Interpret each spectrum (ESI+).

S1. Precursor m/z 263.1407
{"peaks": [[70.0662,1000,"C4H8N+ (C10H11NO3 lost)"],[71.0679,48],[84.0454,215,"C4H6NO+ (C10H13NO2 lost)"],[84.0823,96,"C5H10N+ (C9H9NO3 lost)"],[86.0973,209,"C5H12N+ (C9H7NO3 lost)"],[109.0647,66,"C7H9O+ (C7H10N2O2 lost)"],[120.0823,142,"C8H10N+ (C6H9NO3 lost)"],[130.0512,43,"C5H8NO3+ (C9H11N lost)"],[142.0493,63],[146.0628,38],[166.0901,40],[169.0885,73,"C9H13O3+ (C5H6N2 lost)"],[198.1127,59,"C10H16NO3+ (C4H3N lost)"],[263.1379,60]]}
Annotation: Tentatively Prolylyphenylalanine, O=C(O)C(Cc1ccccc1)NC(=O)C1CCCN1 or a related isomer (C14H18N2O3, [M+H]+). (p = 0.66). Eluted at 1.3 min.
Structure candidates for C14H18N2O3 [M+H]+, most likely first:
Prolylyphenylalanine, O=C(O)C(Cc1ccccc1)NC(=O)C1CCCN1 (66%)
not listed (34%)

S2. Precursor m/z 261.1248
{"peaks": [[70.0666,132,"C4H8N+ (C10H9NO3 lost)"],[91.0537,148],[103.0551,120,"C8H7+ (C6H10N2O3 lost)"],[107.0497,543,"C7H7O+ (C7H10N2O2 lost)"],[109.0647,148,"C7H9O+ (C7H8N2O2 lost)"],[119.0494,201,"C8H7O+ (C6H10N2O2 lost)"],[120.0822,794,"C8H10N+ (C6H7NO3 lost)"],[123.0806,131,"C8H11O+ (C6H6N2O2 lost)"],[131.0006,117],[136.0767,1000,"C8H10NO+ (C6H7NO2 lost)"],[146.0607,185,"C9H8NO+ (C5H9NO2 lost)"],[154.0742,277,"C7H10N2O2+•"],[155.0834,214,"C7H11N2O2+ (C7H6O lost)"],[188.0727,202,"C11H10NO2+ (C3H7NO lost)"]]}
Annotation: Tentatively cyclo(tyrosyl-prolyl), O=C1NC(Cc2ccc(O)cc2)C(=O)N2CCCC12 or a related isomer (C14H16N2O3, [M+H]+). (p = 0.50). Eluted at 1.7 min.
Structure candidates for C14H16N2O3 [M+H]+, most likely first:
cyclo(tyrosyl-prolyl), O=C1NC(Cc2ccc(O)cc2)C(=O)N2CCCC12 (19%)
not listed (81%)

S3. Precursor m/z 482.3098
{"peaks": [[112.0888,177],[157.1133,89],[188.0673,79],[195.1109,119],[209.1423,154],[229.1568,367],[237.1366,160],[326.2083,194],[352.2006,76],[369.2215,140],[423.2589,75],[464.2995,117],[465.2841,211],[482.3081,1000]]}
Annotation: Losses from the precursor: NH3 to 465.2841, H2O to 464.2995. Eluted at 1.6 min.

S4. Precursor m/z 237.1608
{"peaks": [[72.0814,206,"C4H10N+ (C9H11NO2 lost)"],[85.0301,34],[91.0575,34],[93.0721,67],[103.0550,47,"C8H7+ (C5H14N2O2 lost)"],[104.0559,30],[120.0821,61,"C8H10N+ (C5H11NO2 lost)"],[121.0658,1000,"C8H9O+ (C5H12N2O lost)"],[122.0714,121],[131.0039,34],[188.0918,44]]}
Annotation: Likely formula C13H20N2O2 ([M+H]+, ion C13H21N2O2+). (p = 0.88). Eluted at 2.1 min.

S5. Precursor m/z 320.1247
{"peaks": [[88.0398,65,"C3H6NO2+"],[130.0658,200,"C9H8N+ (C6H10N2O5 lost)"],[132.0820,125,"C9H10N+ (C6H8N2O5 lost)"],[143.0461,87,"C5H7N2O3+ (C10H11NO2 lost)"],[144.0823,116,"C10H10N+ (C5H8N2O5 lost)"],[146.0615,500,"C9H8NO+ (C6H10N2O4 lost)"],[147.0654,61],[158.0838,60],[159.0927,151,"C10H11N2+ (C5H7NO5 lost)"],[169.0762,90,"C11H9N2+ (C4H9NO5 lost)"],[170.0619,169,"C11H8NO+ (C4H10N2O4 lost)"],[188.0716,1000,"C11H10NO2+ (C4H8N2O3 lost)"],[189.0748,110],[205.0953,56]]}
Annotation: Tentatively aspartyltryptophan, NC(CC(=O)O)C(=O)NC(Cc1c[nH]c2ccccc12)C(=O)O or a related isomer (C15H17N3O5, [M+H]+). (p = 0.61). Eluted at 1.9 min.
Structure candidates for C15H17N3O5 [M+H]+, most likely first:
aspartyltryptophan, NC(CC(=O)O)C(=O)NC(Cc1c[nH]c2ccccc12)C(=O)O (61%)
NC(CC(=O)NC(Cc1c[nH]c2ccccc12)C(=O)O)C(=O)O (4%)
not listed (35%)

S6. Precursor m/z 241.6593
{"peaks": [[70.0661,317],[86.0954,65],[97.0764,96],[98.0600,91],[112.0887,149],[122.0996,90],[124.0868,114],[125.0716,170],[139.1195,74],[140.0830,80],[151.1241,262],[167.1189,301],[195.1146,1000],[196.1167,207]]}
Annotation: No confident match or formula. Eluted at 1.6 min.

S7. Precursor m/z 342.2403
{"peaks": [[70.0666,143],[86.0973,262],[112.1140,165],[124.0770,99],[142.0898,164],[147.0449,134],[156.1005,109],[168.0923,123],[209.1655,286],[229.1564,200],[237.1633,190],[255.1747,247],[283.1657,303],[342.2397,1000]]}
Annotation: Losses from the precursor: C3H9N to 283.1657. Fragments with one fitting formula: 112.1140 C7H14N+, 86.0973 C5H12N+, 70.0666 C4H8N+. Often a marker: 86.0973 (leucine or isoleucine immonium), 70.0666 (proline immonium); isomers are possible. Formula candidates: C17H32N3O4+ (score 0.23, explains 78%). Eluted at 2.1 min.

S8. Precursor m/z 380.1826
{"peaks": [[70.0663,154,"C4H8N+"],[72.0818,77,"C4H10N+"],[118.0885,55],[120.0813,1000,"C8H10N+"],[121.0832,76],[194.0212,65,"C7H4N3O4+ (C11H22O2 lost)"],[195.1125,61],[213.1319,75],[219.1515,161,"C13H19N2O+ (C5H7NO5 lost)"],[254.1620,127],[266.0455,234],[268.0667,54],[281.1165,89,"C13H17N2O5+ (C5H9NO lost)"]]}
Annotation: Tentatively Asp-Val-Phe, CC(C)C(NC(=O)C(N)CC(=O)O)C(=O)NC(Cc1ccccc1)C(=O)O or a related isomer (C18H25N3O6, [M+H]+). (p = 0.52). Eluted at 1.5 min.

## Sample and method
Species named by the depositors: Homo sapiens
MS platform: maXis
Method: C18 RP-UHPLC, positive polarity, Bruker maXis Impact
Material: pork.salami
Extract: ethanol
Data set: CIAO C18-LC-MS/MS Positive Polarity
